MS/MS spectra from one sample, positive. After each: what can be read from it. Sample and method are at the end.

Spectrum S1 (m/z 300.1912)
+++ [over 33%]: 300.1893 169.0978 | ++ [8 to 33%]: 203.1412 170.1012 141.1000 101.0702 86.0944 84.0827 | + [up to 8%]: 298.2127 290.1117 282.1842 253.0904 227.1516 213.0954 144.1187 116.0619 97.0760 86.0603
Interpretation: Tentative composition C14H26N3O4+. (p = 0.61). Elutes at 87 s.
Assigned peaks: 86.0603 C4H8NO+; 97.0760 C5H9N2+; 101.0702 C4H9N2O+; 169.0978 C8H13N2O2+; 203.1412 C12H17N3+•; 300.1893 C14H26N3O4+ precursor
Possible structures for C14H25N3O4 [M+H]+ (probability): Pro-Ala-Ile, CCC(C)C(NC(=O)C(C)NC(=O)C1CCCN1)C(=O)O: 0.18; CC1OC(=O)C(C(C)C)N(C)C(=O)C(CCCN)NC1=O (in silico): 0.03; not listed: 0.79

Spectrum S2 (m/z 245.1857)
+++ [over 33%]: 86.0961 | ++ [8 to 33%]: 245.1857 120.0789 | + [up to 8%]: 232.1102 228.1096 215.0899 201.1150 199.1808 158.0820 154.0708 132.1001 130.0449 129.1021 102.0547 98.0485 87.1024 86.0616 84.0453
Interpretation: Likely formula C12H24N2O3 ([M+H]+, ion C12H25N2O3+). This scan alone may not settle the call. (p = 0.85). Elutes at 88 s.
Assigned peaks: 84.0453 C4H6NO+; 86.0961 C5H12N+; 129.1021 C6H13N2O+; 199.1808 C11H23N2O+ loss of CH2O2; 245.1857 C12H25N2O3+ precursor
Possible structures for C12H24N2O3 [M+H]+ (probability): Leucylleucine, CC(C)CC(N)C(=O)NC(CC(C)C)C(=O)O: 0.23; H-Leu-Ile-OH, CCC(C)C(NC(=O)C(N)CC(C)C)C(=O)O: 0.09; H-Ile-Leu-OH, CCC(C)C(N)C(=O)NC(CC(C)C)C(=O)O: 0.03; not listed: 0.65

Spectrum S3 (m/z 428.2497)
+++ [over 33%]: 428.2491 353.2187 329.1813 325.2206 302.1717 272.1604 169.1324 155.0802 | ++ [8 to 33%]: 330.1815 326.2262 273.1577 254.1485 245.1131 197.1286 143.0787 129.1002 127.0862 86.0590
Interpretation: [M+H]+ of C19H33N5O6; a weak lead is CC(C)C(N)C(=O)N1CCCC1C(=O)NCC(=O)NC(C(=O)NCC(=O)O)C(C)C or something close to it. (p = 0.51). Elutes at 88 s.
Assigned peaks: 86.0590 C4H8NO+; 127.0862 C6H11N2O+; 155.0802 C7H11N2O2+; 169.1324 C9H17N2O+; 197.1286 C10H17N2O2+; 245.1131 C10H17N2O5+; 254.1485 C12H20N3O3+; 272.1604 C12H22N3O4+; 273.1577 C16H21N2O2+; 329.1813 C14H25N4O5+ loss of C5H9NO; 330.1815 C18H24N3O3+ loss of CH10N2O3; 353.2187 C17H29N4O4+ loss of C2H5NO2; 428.2491 C19H34N5O6+ precursor
Possible structures for C19H33N5O6 [M+H]+ (probability): CC(C)C(N)C(=O)N1CCCC1C(=O)NCC(=O)NC(C(=O)NCC(=O)O)C(C)C: 0.18; CC(C)C(N)C(=O)NCC(=O)N1CCCC1C(=O)NC(C(=O)NCC(=O)O)C(C)C (in silico): 0.06; not listed: 0.76

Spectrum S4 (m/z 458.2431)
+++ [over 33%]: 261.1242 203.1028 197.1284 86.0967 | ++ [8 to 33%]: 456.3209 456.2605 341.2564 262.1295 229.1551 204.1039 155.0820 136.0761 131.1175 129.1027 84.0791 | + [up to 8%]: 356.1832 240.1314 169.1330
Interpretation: Small ions: 136.0761 C8H10NO+, 129.1027 C6H13N2O+, 86.0967 C5H12N+. Possible markers: 136.0761 (tyrosine immonium), 86.0967 (leucine or isoleucine immonium). Formula: undetermined. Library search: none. Elutes at 92 s.

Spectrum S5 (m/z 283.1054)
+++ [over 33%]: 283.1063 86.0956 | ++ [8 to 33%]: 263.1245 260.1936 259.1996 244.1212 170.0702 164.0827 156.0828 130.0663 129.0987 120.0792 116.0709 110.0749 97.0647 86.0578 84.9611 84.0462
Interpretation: Composition C14H16N2NaO3+; not identified further. Another ion of the same compound would help confirm this. Elutes at 93 s.

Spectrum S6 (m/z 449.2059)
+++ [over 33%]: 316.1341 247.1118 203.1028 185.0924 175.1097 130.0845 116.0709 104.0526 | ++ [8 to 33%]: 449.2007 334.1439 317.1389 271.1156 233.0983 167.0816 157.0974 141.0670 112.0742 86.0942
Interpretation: Likely CSCCC(NC(=O)C(NC(=O)C(N)C(C)O)C(C)O)C(=O)N1CCCC1C(=O)O or a close isomer (C18H32N4O7S, [M+H]+). (p = 0.77). Elutes at 95 s.
Assigned peaks: 104.0526 C4H10NS+; 116.0709 C5H10NO2+; 157.0974 C7H13N2O2+; 167.0816 C8H11N2O2+; 175.1097 C10H13N3+•; 185.0924 C8H13N2O3+; 203.1028 C8H15N2O4+; 233.0983 C14H17OS+; 247.1118 C10H19N2O3S+; 449.2007 C18H33N4O7S+ precursor
Possible structures for C18H32N4O7S [M+H]+ (probability): CSCCC(NC(=O)C(NC(=O)C(N)C(C)O)C(C)O)C(=O)N1CCCC1C(=O)O: 0.77; not listed: 0.23

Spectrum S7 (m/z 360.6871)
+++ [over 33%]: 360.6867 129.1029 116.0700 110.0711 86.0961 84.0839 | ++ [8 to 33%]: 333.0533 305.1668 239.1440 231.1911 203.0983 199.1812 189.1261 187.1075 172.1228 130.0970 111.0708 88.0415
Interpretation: Small ions: 129.1029 C6H13N2O+, 116.0700 C5H10NO2+, 86.0961 C5H12N+. Possible markers: 86.0961 (leucine or isoleucine immonium). Formula: undetermined. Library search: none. Elutes at 96 s.

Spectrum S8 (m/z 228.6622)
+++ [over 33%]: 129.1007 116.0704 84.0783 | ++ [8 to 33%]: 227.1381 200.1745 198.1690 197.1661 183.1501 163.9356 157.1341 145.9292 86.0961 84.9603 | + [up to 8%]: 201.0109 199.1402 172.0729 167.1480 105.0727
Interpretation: Formula: undetermined. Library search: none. Elutes at 96 s.

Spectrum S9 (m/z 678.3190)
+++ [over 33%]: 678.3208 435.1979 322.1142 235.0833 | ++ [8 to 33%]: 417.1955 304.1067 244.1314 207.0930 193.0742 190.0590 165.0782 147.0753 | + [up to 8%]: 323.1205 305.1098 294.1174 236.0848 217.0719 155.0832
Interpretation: Tentative composition C29H44N9O10+. (p = 0.84). Elutes at 97 s.
Assigned peaks: 147.0753 C5H11N2O3+; 165.0782 C9H11NO2+•; 193.0742 C13H9N2+; 217.0719 C10H9N4O2+; 678.3208 C29H44N9O10+ precursor

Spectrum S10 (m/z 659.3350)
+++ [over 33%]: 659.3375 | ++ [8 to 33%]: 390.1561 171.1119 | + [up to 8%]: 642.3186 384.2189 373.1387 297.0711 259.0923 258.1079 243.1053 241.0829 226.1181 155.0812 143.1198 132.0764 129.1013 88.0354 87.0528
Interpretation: Likely formula C27H46N8O11 ([M+H]+, ion C27H47N8O11+). This scan alone may not settle the call. (p = 0.86). Elutes at 98 s.
Assigned peaks: 129.1013 C6H13N2O+; 132.0764 C4H10N3O2+; 155.0812 C7H11N2O2+; 171.1119 C8H15N2O2+; 226.1181 C10H16N3O3+; 373.1387 C16H23NO9+•; 659.3375 C27H47N8O11+ precursor

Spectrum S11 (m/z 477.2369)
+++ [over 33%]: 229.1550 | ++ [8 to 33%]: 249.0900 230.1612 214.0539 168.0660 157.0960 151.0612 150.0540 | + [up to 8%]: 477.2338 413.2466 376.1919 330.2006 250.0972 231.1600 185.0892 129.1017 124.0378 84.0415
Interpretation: Likely formula C20H36N4O7S ([M+H]+, ion C20H37N4O7S+). Likely class: Polypeptides. (p = 0.89). Elutes at 98 s.
Assigned peaks: 129.1017 C6H13N2O+; 150.0540 C8H8NO2+; 151.0612 C6H7N4O+; 157.0960 C7H13N2O2+; 168.0660 C8H10NO3+; 229.1550 C11H21N2O3+; 250.0972 C15H12N3O+; 477.2338 C20H37N4O7S+ precursor
Possible structures for C20H36N4O7S [M+H]+ (probability): CCC(C)C(NC(=O)C1CCCN1C(=O)C(CCS(C)=O)NC(=O)C(N)C(C)O)C(=O)O (in silico): 0.08; CC(C)CC(NC(=O)C1CCCN1C(=O)C(CCS(C)=O)NC(=O)C(N)C(C)O)C(=O)O (in silico): 0.03; not listed: 0.89

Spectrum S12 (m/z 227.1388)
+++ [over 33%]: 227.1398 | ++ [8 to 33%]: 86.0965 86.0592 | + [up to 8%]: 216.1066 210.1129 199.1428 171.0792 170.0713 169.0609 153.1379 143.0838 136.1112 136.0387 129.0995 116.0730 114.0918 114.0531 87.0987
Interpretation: [M+H]+ of C11H18N2O3; a weak lead is cyclo(L-Leu-L-4-Hyp), CC(C)CC1NC(=O)C2CC(O)CN2C1=O or something close to it. Likely class: Carboxylic acids and derivatives. (p = 0.63). Elutes at 100 s.
Assigned peaks: 86.0592 C4H8NO+; 86.0965 C5H12N+; 114.0918 C6H12NO+; 136.1112 C9H14N+ loss of C2H5NO3; 153.1379 C9H17N2+ loss of C2H2O3; 169.0609 C7H9N2O3+ loss of C4H10; 199.1428 C10H19N2O2+ loss of CO; 210.1129 C11H16NO3+ loss of NH3; 227.1398 C11H19N2O3+ precursor
Possible structures for C11H18N2O3 [M+H]+ (probability): CCC(C)C1NC(=O)C2CC(O)CN2C1=O: 0.08; cyclo(L-Leu-L-4-Hyp), CC(C)CC1NC(=O)C2CC(O)CN2C1=O: 0.06; not listed: 0.86

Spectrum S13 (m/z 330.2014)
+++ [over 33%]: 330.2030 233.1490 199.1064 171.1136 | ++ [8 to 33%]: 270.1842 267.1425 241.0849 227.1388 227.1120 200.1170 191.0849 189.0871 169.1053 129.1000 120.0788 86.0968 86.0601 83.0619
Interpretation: Likely formula C15H27N3O5 ([M+H]+, ion C15H28N3O5+). (p = 0.77). Elutes at 102 s.
Assigned peaks: 86.0601 C4H8NO+; 86.0968 C5H12N+; 171.1136 C8H15N2O2+; 189.0871 C7H13N2O4+; 199.1064 C9H15N2O3+; 200.1170 C12H14N3+; 227.1388 C11H19N2O3+; 233.1490 C10H21N2O4+ loss of C5H7NO; 330.2030 C15H28N3O5+ precursor

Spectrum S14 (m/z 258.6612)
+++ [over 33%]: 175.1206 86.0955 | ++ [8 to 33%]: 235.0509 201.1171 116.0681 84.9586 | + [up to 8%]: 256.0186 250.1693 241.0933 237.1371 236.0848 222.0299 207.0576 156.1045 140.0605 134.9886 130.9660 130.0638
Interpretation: Formula: undetermined. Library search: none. Elutes at 104 s.

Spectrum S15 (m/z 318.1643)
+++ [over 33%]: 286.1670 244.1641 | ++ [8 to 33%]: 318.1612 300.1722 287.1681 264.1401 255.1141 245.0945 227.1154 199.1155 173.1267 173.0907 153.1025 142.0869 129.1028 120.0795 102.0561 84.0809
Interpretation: Tentative composition C13H24N3O6+. This scan alone may not settle the call. Elutes at 105 s.

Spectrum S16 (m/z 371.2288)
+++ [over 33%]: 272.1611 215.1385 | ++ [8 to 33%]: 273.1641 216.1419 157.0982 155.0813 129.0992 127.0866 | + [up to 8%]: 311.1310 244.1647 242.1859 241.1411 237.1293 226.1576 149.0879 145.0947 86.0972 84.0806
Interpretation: Tentative composition C17H31N4O5+. (p = 0.85). Elutes at 105 s.
Assigned peaks: 84.0806 C5H10N+; 86.0972 C5H12N+; 127.0866 C6H11N2O+; 155.0813 C7H11N2O2+; 215.1385 C10H19N2O3+; 226.1576 C16H20N+; 242.1859 C12H24N3O2+; 244.1647 C11H22N3O3+

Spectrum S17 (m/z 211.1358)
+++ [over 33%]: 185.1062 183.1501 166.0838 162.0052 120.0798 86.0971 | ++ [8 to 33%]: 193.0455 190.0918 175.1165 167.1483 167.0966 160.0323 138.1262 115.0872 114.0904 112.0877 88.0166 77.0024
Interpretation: Formula: undetermined. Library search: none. Elutes at 108 s.

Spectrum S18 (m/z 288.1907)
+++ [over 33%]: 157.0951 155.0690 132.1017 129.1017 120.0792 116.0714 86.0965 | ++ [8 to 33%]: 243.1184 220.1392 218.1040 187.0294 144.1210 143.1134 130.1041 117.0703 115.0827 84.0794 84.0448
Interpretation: Likely formula C13H25N3O4 ([M+H]+, ion C13H26N3O4+). This scan alone may not settle the call. (p = 0.89). Elutes at 108 s.
Assigned peaks: 84.0448 C4H6NO+; 84.0794 C5H10N+; 86.0965 C5H12N+; 116.0714 C5H10NO2+; 117.0703 C9H9+; 120.0792 C8H10N+; 129.1017 C6H13N2O+; 132.1017 C6H14NO2+; 155.0690 C8H11O3+
Possible structures for C13H25N3O4 [M+H]+ (probability): Gly-Val-Ile, CCC(C)C(NC(=O)C(NC(=O)CN)C(C)C)C(=O)O: 0.07; Gly-Val-Leu, CC(C)CC(NC(=O)C(NC(=O)CN)C(C)C)C(=O)O: 0.05; not listed: 0.88

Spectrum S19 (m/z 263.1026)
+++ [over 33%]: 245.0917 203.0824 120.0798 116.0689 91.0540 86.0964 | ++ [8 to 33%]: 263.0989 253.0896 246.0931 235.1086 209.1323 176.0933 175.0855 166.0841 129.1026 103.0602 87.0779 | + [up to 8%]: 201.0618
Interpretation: [M+H]+ of C13H14N2O4; a weak lead is O=C(O)CC1NC(=O)C(Cc2ccccc2)NC1=O or something close to it. (p = 0.62). Elutes at 108 s.
Assigned peaks: 91.0540 C7H7+; 120.0798 C8H10N+; 175.0855 C10H11N2O+ loss of C3H4O3; 203.0824 C11H11N2O2+ loss of C2H4O2; 235.1086 C12H15N2O3+ loss of CO; 245.0917 C13H13N2O3+ loss of H2O; 263.0989 C13H15N2O4+ precursor
Possible structures for C13H14N2O4 [M+H]+ (probability): O=C(O)CC1NC(=O)C(Cc2ccccc2)NC1=O: 0.62; 6-amino-3-benzyl-1,4-oxazocane-2,5,8-trione, NC1CC(=O)OC(=O)C(Cc2ccccc2)NC1=O: 0.06; not listed: 0.32

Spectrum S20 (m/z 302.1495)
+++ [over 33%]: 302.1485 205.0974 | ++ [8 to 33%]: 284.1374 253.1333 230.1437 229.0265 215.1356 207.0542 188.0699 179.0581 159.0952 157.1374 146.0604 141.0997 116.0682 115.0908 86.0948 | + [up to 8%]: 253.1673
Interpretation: Likely formula C16H19N3O3 ([M+H]+, ion C16H20N3O3+). Elutes at 110 s.

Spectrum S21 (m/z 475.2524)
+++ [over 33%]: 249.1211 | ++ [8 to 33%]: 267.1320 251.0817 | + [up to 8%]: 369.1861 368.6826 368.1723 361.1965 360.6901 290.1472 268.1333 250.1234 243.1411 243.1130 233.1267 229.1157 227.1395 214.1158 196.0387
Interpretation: Composition C22H36N4NaO6+; not identified further. This scan alone may not settle the call. (p = 0.93). Elutes at 112 s.

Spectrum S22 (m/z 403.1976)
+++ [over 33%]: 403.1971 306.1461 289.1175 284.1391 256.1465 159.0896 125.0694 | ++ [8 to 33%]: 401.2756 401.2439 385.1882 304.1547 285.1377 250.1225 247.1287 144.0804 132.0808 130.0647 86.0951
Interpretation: [M+H]+ of C20H26N4O5; a weak lead is CC(O)C(NC(=O)C(Cc1c[nH]c2ccccc12)NC(=O)C1CCCN1)C(=O)O or something close to it. Likely class: Carboxylic acids and derivatives. (p = 0.62). Elutes at 115 s.
Assigned peaks: 86.0951 C5H12N+; 125.0694 C6H9N2O+; 130.0647 C9H8N+; 132.0808 C9H10N+; 144.0804 C10H10N+; 247.1287 C10H19N2O5+; 250.1225 C17H16NO+; 256.1465 C17H20O2+•; 284.1391 C16H18N3O2+; 289.1175 C15H17N2O4+; 304.1547 C17H22NO4+ loss of C3H5N3O; 385.1882 C20H25N4O4+ loss of H2O; 403.1971 C20H27N4O5+ precursor
Possible structures for C20H26N4O5 [M+H]+ (probability): CC(O)C(NC(=O)C(Cc1c[nH]c2ccccc12)NC(=O)C1CCCN1)C(=O)O: 0.62; not listed: 0.38

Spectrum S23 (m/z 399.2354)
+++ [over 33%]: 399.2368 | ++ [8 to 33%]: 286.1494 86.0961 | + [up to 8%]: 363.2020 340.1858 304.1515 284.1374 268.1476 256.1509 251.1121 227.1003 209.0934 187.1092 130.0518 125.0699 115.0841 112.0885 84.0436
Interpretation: Likely formula C17H30N6O5 ([M+H]+, ion C17H31N6O5+). This scan alone may not settle the call. (p = 0.75). Elutes at 116 s.
Assigned peaks: 84.0436 C4H6NO+; 86.0961 C5H12N+; 125.0699 C6H9N2O+; 130.0518 C8H6N2+•; 187.1092 C11H13N3+•; 209.0934 C13H11N3+•; 227.1003 C8H13N5O3+•; 251.1121 C11H15N4O3+; 256.1509 C11H20N4O3+•; 286.1494 C11H20N5O4+; 304.1515 C15H20N4O3+•; 340.1858 C16H26N3O5+ loss of CH5N3; 399.2368 C17H31N6O5+ precursor

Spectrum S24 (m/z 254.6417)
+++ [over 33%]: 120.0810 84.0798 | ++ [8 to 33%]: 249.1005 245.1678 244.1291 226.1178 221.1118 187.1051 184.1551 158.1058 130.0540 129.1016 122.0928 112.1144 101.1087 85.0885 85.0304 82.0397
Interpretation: Formula: undetermined. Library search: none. Elutes at 118 s.

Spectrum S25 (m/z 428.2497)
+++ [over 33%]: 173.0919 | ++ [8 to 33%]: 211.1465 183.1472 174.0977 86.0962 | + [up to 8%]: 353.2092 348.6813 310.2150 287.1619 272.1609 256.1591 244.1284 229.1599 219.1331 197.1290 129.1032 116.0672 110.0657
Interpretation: Tentative composition C19H34N5O6+. (p = 0.58). Elutes at 118 s.
Assigned peaks: 86.0962 C5H12N+; 173.0919 C7H13N2O3+; 197.1290 C10H17N2O2+; 211.1465 C16H19+; 219.1331 C9H19N2O4+; 244.1284 C10H18N3O4+; 256.1591 C7H22N5O5+; 272.1609 C12H22N3O4+
Possible structures for C19H33N5O6 [M+H]+ (probability): CC(C)C(NC(=O)CN)C(=O)NC(C(=O)N1CCCC1C(=O)NCC(=O)O)C(C)C: 0.10; CC(C)C(N)C(=O)NCC(=O)NC(C(=O)N1CCCC1C(=O)NCC(=O)O)C(C)C: 0.09; CCC(C)C(NC(=O)C(C)NC(=O)C(C)N)C(=O)N1CCCC1C(=O)NCC(=O)O (in silico): 0.05; not listed: 0.76

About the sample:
Organism listed for the study: Homo sapiens
Mass spectrometer: maXis
Study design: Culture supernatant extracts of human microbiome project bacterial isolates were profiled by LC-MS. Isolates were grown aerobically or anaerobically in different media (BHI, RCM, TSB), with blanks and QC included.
Extract: SPE, 100% methanol elution
Material: culture supernatant
Setting: aerobic
Strain: Enterococcus faecalis TX2137
Medium: brain heart infusion broth
Method: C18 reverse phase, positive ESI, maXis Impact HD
Study: HMP cultures full set
Repository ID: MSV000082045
